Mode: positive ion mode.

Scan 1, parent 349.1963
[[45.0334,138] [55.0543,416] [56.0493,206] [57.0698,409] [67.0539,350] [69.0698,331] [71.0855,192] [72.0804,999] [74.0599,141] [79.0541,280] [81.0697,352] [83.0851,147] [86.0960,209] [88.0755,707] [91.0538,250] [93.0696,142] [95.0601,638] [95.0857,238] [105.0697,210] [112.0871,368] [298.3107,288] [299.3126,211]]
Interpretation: Fragments with one fitting formula: 105.0697 C8H9+, 95.0857 C7H11+, 95.0601 C5H7N2+, 93.0696 C7H9+, 91.0538 C7H7+, 88.0755 C4H10NO+, 86.0960 C5H12N+, 83.0851 C6H11+, 81.0697 C6H9+, 79.0541 C6H7+, 74.0599 C3H8NO+, 72.0804 C4H10N+, 71.0855 C5H11+, 69.0698 C5H9+, 67.0539 C5H7+, 57.0698 C4H9+, 56.0493 C3H6N+, 55.0543 C4H7+, 45.0334 C2H5O+. Commonly read as 91.0538 (benzyl or tropylium), 86.0960 (leucine or isoleucine immonium), though other structures fit. Ranked ion formulas (unconfirmed): C16H25N6O3+ (score 0.17, explains 91%). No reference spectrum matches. It comes off at 9.3 min.

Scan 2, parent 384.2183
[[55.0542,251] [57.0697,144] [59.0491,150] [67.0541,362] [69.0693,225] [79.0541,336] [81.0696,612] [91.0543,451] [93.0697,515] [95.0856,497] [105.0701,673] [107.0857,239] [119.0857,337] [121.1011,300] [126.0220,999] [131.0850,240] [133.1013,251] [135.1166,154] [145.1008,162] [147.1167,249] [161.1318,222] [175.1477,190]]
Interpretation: A weak lead: FA 18:4 amide of taurine, C20H33NO4S, [M+H]+. It comes off at 9.4 min.
Assigned peaks: m/z 55.0542 C4H7+; m/z 57.0697 C4H9+; m/z 59.0491 C3H7O+; m/z 67.0541 C5H7+; m/z 69.0693 C5H9+; m/z 79.0541 C6H7+; m/z 81.0696 C6H9+; m/z 91.0543 C7H7+; m/z 93.0697 C7H9+; m/z 95.0856 C7H11+; m/z 105.0701 C8H9+; m/z 107.0857 C8H11+; m/z 119.0857 C9H11+; m/z 121.1011 C9H13+; m/z 126.0220 C2H8NO3S+; m/z 131.0850 C10H11+; m/z 133.1013 C10H13+; m/z 135.1166 C10H15+; m/z 145.1008 C11H13+; m/z 147.1167 C11H15+; m/z 161.1318 C12H17+; m/z 175.1477 C13H19+

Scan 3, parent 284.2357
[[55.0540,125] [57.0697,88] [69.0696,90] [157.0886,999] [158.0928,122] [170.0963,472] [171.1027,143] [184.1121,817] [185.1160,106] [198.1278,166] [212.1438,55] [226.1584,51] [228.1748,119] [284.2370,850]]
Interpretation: C20H30N+; most likely C20H29N as [M+H]+. No structure assigned. It comes off at 9.4 min.
Assigned peaks: m/z 55.0540 C4H7+; m/z 57.0697 C4H9+; m/z 69.0696 C5H9+; m/z 157.0886 C11H11N+•; m/z 170.0963 C12H12N+; m/z 184.1121 C13H14N+; m/z 198.1278 C14H16N+ (C6H14 lost); m/z 212.1438 C15H18N+ (C5H12 lost); m/z 226.1584 C16H20N+ (C4H10 lost); m/z 228.1748 C16H22N+ (C4H8 lost); m/z 284.2370 C20H30N+ (precursor)

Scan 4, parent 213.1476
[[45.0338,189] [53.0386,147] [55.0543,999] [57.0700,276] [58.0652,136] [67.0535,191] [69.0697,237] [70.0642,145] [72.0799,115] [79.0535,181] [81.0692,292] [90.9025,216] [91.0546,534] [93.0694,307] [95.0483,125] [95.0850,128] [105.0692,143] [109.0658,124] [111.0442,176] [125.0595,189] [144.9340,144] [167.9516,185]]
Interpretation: Fragments with one fitting formula: 125.0595 C7H9O2+, 111.0442 C6H7O2+, 95.0850 C7H11+, 93.0694 C7H9+, 81.0692 C6H9+, 79.0535 C6H7+, 69.0697 C5H9+, 67.0535 C5H7+, 57.0700 C4H9+, 55.0543 C4H7+, 53.0386 C4H5+, 45.0338 C2H5O+. No confident formula. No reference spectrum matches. It comes off at 9.4 min.

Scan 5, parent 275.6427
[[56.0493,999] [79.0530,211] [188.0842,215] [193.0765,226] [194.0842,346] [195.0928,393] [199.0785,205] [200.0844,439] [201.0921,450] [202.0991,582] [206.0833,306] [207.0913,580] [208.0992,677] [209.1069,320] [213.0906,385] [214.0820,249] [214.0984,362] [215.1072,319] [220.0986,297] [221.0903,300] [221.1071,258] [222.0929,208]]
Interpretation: Fragments with one fitting formula: 56.0493 C3H6N+. No confident formula. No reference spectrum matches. It comes off at 9.5 min.

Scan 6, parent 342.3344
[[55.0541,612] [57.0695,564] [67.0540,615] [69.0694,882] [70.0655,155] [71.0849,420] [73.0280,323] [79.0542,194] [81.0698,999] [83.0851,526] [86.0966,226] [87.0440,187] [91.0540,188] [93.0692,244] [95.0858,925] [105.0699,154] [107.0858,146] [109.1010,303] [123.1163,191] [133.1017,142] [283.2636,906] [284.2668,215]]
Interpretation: Best ion formula, uncertain: C21H44NO2+. It comes off at 9.5 min.
Assigned peaks: m/z 55.0541 C4H7+; m/z 57.0695 C4H9+; m/z 67.0540 C5H7+; m/z 69.0694 C5H9+; m/z 71.0849 C5H11+; m/z 73.0280 C3H5O2+; m/z 79.0542 C6H7+; m/z 81.0698 C6H9+; m/z 83.0851 C6H11+; m/z 87.0440 C4H7O2+; m/z 91.0540 C7H7+; m/z 93.0692 C7H9+; m/z 95.0858 C7H11+; m/z 105.0699 C8H9+; m/z 107.0858 C8H11+; m/z 109.1010 C8H13+; m/z 123.1163 C9H15+; m/z 133.1017 C10H13+; m/z 283.2636 C18H35O2+ (C3H9N lost)

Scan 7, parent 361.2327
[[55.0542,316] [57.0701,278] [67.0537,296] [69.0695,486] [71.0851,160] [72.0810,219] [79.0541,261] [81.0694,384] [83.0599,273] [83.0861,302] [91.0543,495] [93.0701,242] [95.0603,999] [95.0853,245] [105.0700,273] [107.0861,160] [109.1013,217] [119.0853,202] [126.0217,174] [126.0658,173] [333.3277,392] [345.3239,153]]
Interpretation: Best ion formula, uncertain: C20H34NaO4+. It comes off at 9.6 min.
Assigned peaks: m/z 55.0542 C4H7+; m/z 57.0701 C4H9+; m/z 67.0537 C5H7+; m/z 69.0695 C5H9+; m/z 71.0851 C5H11+; m/z 79.0541 C6H7+; m/z 81.0694 C6H9+; m/z 83.0861 C6H11+; m/z 91.0543 C7H7+; m/z 93.0701 C7H9+; m/z 95.0853 C7H11+; m/z 105.0700 C8H9+; m/z 107.0861 C8H11+; m/z 109.1013 C8H13+; m/z 119.0853 C9H11+

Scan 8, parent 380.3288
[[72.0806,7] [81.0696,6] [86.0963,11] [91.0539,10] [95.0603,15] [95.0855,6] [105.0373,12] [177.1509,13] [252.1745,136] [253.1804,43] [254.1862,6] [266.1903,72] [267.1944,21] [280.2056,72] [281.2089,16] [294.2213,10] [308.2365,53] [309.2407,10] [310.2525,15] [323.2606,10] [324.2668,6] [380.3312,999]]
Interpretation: Best ion formula, uncertain: C27H42N+. It comes off at 9.6 min.
Assigned peaks: m/z 72.0806 C4H10N+; m/z 81.0696 C6H9+; m/z 86.0963 C5H12N+; m/z 91.0539 C7H7+; m/z 95.0855 C7H11+; m/z 252.1745 C18H22N+; m/z 266.1903 C19H24N+; m/z 280.2056 C20H26N+; m/z 294.2213 C21H28N+ (C6H14 lost); m/z 308.2365 C22H30N+ (C5H12 lost); m/z 310.2525 C22H32N+ (C5H10 lost); m/z 324.2668 C23H34N+ (C4H8 lost); m/z 380.3312 C27H42N+ (precursor)

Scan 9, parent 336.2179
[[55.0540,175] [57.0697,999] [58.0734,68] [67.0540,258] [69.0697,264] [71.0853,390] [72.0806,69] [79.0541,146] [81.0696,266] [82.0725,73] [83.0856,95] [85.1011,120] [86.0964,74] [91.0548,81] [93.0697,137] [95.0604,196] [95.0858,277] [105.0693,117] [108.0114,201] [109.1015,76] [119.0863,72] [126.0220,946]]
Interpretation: Tentatively N-tetradecanoyl-taurine, CCCCCCCCCCCCCC(=O)NCCS(=O)(=O)O or a related isomer (C16H33NO4S, [M+H]+). It comes off at 9.7 min.
Candidates for C16H33NO4S [M+H]+, with the chance of each: N-tetradecanoyl-taurine, CCCCCCCCCCCCCC(=O)NCCS(=O)(=O)O: 0.58; other: 0.42
Assigned peaks: m/z 55.0540 C4H7+; m/z 57.0697 C4H9+; m/z 67.0540 C5H7+; m/z 69.0697 C5H9+; m/z 71.0853 C5H11+; m/z 72.0806 C4H10N+; m/z 79.0541 C6H7+; m/z 81.0696 C6H9+; m/z 83.0856 C6H11+; m/z 85.1011 C6H13+; m/z 86.0964 C5H12N+; m/z 91.0548 C7H7+; m/z 93.0697 C7H9+; m/z 95.0858 C7H11+; m/z 105.0693 C8H9+; m/z 108.0114 C2H6NO2S+; m/z 109.1015 C8H13+; m/z 119.0863 C9H11+; m/z 126.0220 C2H8NO3S+

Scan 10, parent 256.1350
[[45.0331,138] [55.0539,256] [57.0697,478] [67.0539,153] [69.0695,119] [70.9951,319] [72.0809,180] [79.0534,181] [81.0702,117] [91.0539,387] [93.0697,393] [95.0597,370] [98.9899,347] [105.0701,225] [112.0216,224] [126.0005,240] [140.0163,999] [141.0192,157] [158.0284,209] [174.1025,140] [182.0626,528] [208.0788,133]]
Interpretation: Best ion formula, uncertain: C13H22NO2S+. It comes off at 9.7 min.
Candidates, with the chance of each: 4-heptylbenzenesulfonamide, CCCCCCCc1ccc(S(N)(=O)=O)cc1 as [M+H]+: 0.06; CCCCCCCCc1nc(C(=O)O)c(C)s1 as [M+H]+ (in silico): 0.04; Thiotetromycin, C=CC(C)=CC1(CC)SC(=O)C(CC)=C1O as [M+NH4]+: 0.03; other: 0.87
Assigned peaks: m/z 45.0331 C2H5O+; m/z 55.0539 C4H7+; m/z 57.0697 C4H9+; m/z 67.0539 C5H7+; m/z 69.0695 C5H9+; m/z 70.9951 C3H3S+; m/z 72.0809 C4H10N+; m/z 79.0534 C6H7+; m/z 81.0702 C6H9+; m/z 91.0539 C7H7+; m/z 93.0697 C7H9+; m/z 98.9899 C4H3OS+; m/z 105.0701 C8H9+; m/z 112.0216 C5H6NS+; m/z 126.0005 C5H4NOS+; m/z 140.0163 C6H6NOS+; m/z 182.0626 C9H12NOS+ (C4H10O lost); m/z 208.0788 C11H14NOS+ (C2H8O lost)

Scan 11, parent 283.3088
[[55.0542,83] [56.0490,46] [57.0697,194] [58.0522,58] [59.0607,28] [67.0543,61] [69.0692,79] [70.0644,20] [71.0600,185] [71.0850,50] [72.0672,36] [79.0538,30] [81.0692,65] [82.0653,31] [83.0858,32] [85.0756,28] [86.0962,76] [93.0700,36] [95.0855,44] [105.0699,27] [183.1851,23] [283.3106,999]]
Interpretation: Ranked ion formulas (unconfirmed): C18H39N2+ (score 0.54, explains 96%). Top candidate: [M+H]+ of C18H38N2. Under C18H39N2+: fragment formulas: 183.1851 C11H23N2+, 95.0855 C7H11+, 93.0700 C7H9+, 86.0962 C5H12N+, 85.0756 C4H9N2+, 83.0858 C6H11+, 82.0653 C5H8N+, 81.0692 C6H9+, 79.0538 C6H7+, 71.0850 C5H11+, 71.0600 C3H7N2+, 70.0644 C4H8N+, 69.0692 C5H9+, 67.0543 C5H7+, 59.0607 C2H7N2+, 57.0697 C4H9+, 56.0490 C3H6N+, 55.0542 C4H7+. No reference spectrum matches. It comes off at 9.8 min.

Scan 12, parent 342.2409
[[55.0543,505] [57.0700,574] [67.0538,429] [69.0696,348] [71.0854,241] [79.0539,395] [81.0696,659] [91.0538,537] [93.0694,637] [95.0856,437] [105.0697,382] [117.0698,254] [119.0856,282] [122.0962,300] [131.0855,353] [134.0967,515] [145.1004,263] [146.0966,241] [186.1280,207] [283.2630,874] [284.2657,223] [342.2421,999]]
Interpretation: Best ion formula, uncertain: C22H32NO2+. This ion alone may not settle the call. It comes off at 9.8 min.
Assigned peaks: m/z 55.0543 C4H7+; m/z 57.0700 C4H9+; m/z 67.0538 C5H7+; m/z 69.0696 C5H9+; m/z 71.0854 C5H11+; m/z 79.0539 C6H7+; m/z 81.0696 C6H9+; m/z 91.0538 C7H7+; m/z 93.0694 C7H9+; m/z 95.0856 C7H11+; m/z 105.0697 C8H9+; m/z 117.0698 C9H9+; m/z 119.0856 C9H11+; m/z 122.0962 C8H12N+; m/z 131.0855 C10H11+; m/z 134.0967 C9H12N+; m/z 145.1004 C11H13+; m/z 146.0966 C10H12N+; m/z 186.1280 C13H16N+; m/z 342.2421 C22H32NO2+ (precursor)

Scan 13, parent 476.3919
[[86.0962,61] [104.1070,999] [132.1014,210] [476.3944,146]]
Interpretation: Fragments with one fitting formula: 132.1014 C6H14NO2+, 104.1070 C5H14NO+, 86.0962 C5H12N+. Commonly read as 104.1070 (choline), though other structures fit. Ranked ion formulas (unconfirmed): C26H54NO6+ (score 0.81, explains 82%). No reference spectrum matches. It comes off at 9.9 min.

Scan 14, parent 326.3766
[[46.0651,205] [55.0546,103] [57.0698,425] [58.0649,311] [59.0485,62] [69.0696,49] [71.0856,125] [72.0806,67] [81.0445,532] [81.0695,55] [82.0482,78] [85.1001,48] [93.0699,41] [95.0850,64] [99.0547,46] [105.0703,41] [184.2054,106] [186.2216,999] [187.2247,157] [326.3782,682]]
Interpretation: Fragments with one fitting formula: 95.0850 C7H11+, 81.0695 C6H9+, 81.0445 C4H5N2+, 72.0806 C4H10N+, 71.0856 C5H11+, 59.0485 C3H7O+, 58.0649 C3H8N+, 57.0698 C4H9+, 55.0546 C4H7+, 46.0651 C2H8N+. No confident formula. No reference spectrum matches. It comes off at 9.9 min.

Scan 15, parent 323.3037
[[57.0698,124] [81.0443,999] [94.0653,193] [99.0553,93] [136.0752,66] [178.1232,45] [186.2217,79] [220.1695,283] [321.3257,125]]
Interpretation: Fragments with one fitting formula: 99.0553 C4H7N2O+, 94.0653 C6H8N+, 81.0443 C4H5N2+, 57.0698 C4H9+. Ranked ion formulas (unconfirmed): C20H39N2O+ (score 0.27, explains 73%). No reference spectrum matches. It comes off at 9.9 min.

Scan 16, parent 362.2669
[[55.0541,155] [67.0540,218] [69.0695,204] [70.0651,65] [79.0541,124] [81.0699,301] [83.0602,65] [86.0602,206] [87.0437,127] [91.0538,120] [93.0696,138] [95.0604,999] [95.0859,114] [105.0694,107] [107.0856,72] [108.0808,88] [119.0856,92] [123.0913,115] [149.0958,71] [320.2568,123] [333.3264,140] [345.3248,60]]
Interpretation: Best ion formula, uncertain: C22H36NO3+. It comes off at 10.0 min.
Assigned peaks: m/z 55.0541 C4H7+; m/z 67.0540 C5H7+; m/z 69.0695 C5H9+; m/z 70.0651 C4H8N+; m/z 79.0541 C6H7+; m/z 81.0699 C6H9+; m/z 86.0602 C4H8NO+; m/z 87.0437 C4H7O2+; m/z 91.0538 C7H7+; m/z 93.0696 C7H9+; m/z 95.0859 C7H11+; m/z 105.0694 C8H9+; m/z 107.0856 C8H11+; m/z 108.0808 C7H10N+; m/z 119.0856 C9H11+; m/z 149.0958 C10H13O+; m/z 320.2568 C20H34NO2+ (C2H2O lost)

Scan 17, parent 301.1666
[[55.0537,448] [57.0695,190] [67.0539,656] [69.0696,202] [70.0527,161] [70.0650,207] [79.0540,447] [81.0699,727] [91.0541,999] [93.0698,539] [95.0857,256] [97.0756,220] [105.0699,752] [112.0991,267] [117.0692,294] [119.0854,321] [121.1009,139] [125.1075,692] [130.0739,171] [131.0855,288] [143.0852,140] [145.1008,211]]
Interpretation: Fragments with one fitting formula: 145.1008 C11H13+, 143.0852 C11H11+, 131.0855 C10H11+, 125.1075 C7H13N2+, 121.1009 C9H13+, 119.0854 C9H11+, 117.0692 C9H9+, 105.0699 C8H9+, 97.0756 C5H9N2+, 95.0857 C7H11+, 93.0698 C7H9+, 91.0541 C7H7+, 81.0699 C6H9+, 79.0540 C6H7+, 70.0650 C4H8N+, 69.0696 C5H9+, 67.0539 C5H7+, 57.0695 C4H9+, 55.0537 C4H7+. Commonly read as 91.0541 (benzyl or tropylium), 70.0650 (proline immonium), though other structures fit. No confident formula. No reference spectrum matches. It comes off at 10.1 min.

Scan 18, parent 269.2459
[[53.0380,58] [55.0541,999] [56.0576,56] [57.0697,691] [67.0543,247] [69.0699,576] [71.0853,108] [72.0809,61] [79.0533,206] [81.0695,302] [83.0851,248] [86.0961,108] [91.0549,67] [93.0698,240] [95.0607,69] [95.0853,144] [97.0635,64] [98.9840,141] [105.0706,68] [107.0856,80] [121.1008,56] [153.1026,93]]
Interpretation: Fragments with one fitting formula: 95.0853 C7H11+, 83.0851 C6H11+, 81.0695 C6H9+, 71.0853 C5H11+, 69.0699 C5H9+, 67.0543 C5H7+, 57.0697 C4H9+, 55.0541 C4H7+, 53.0380 C4H5+. No confident formula. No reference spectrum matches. It comes off at 10.2 min.

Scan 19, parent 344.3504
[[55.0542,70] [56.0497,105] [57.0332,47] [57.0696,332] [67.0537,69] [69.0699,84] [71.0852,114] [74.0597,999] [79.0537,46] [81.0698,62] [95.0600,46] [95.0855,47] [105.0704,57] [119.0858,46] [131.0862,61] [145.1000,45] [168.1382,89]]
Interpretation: C21H46NO2+; most likely C21H45NO2 as [M+H]+. No structure assigned. It comes off at 10.2 min.
Assigned peaks: m/z 55.0542 C4H7+; m/z 56.0497 C3H6N+; m/z 57.0332 C3H5O+; m/z 57.0696 C4H9+; m/z 67.0537 C5H7+; m/z 69.0699 C5H9+; m/z 71.0852 C5H11+; m/z 74.0597 C3H8NO+; m/z 79.0537 C6H7+; m/z 81.0698 C6H9+; m/z 95.0855 C7H11+

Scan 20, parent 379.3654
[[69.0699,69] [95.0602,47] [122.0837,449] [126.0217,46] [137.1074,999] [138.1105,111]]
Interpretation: Ranked ion formulas (unconfirmed): C24H47N2O+ (score 0.53, explains 81%). Top candidate: [M+H]+ of C24H46N2O. Under C24H47N2O+: assigned ions: 137.1074 C8H13N2+, 95.0602 C5H7N2+, 69.0699 C5H9+. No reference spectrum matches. It comes off at 10.3 min.

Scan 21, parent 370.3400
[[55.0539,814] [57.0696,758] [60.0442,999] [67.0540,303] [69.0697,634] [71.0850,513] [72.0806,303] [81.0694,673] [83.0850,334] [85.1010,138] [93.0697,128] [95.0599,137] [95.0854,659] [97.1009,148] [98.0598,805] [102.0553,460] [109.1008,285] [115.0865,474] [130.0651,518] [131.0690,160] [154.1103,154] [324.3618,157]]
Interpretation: Fragments with one fitting formula: 130.0651 C9H8N+, 115.0865 C5H11N2O+, 109.1008 C8H13+, 102.0553 C4H8NO2+, 98.0598 C5H8NO+, 97.1009 C7H13+, 95.0854 C7H11+, 95.0599 C5H7N2+, 93.0697 C7H9+, 85.1010 C6H13+, 83.0850 C6H11+, 81.0694 C6H9+, 72.0806 C4H10N+, 71.0850 C5H11+, 69.0697 C5H9+, 67.0540 C5H7+, 60.0442 C2H6NO+, 57.0696 C4H9+, 55.0539 C4H7+. Commonly read as 130.0651 (indole methylene), though other structures fit. Ranked ion formulas (unconfirmed): C21H44N3O2+ (score 0.46, explains 97%). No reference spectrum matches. It comes off at 10.4 min.

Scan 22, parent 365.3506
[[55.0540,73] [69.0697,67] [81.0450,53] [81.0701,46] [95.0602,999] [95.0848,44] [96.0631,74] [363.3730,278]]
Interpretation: Fragments with one fitting formula: 95.0602 C5H7N2+, 81.0450 C4H5N2+, 69.0697 C5H9+, 55.0540 C4H7+. Ranked ion formulas (unconfirmed): C23H45N2O+ (score 0.49, explains 81%). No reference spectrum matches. It comes off at 10.5 min.

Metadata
Organism: Scopalina hapalia
Sample: material: marine sponge; method: UHPLC-HRMS/MS positive mode; extract: dichloromethane-methanol (1:1) crude extract
Study: Scopalina crude extracts
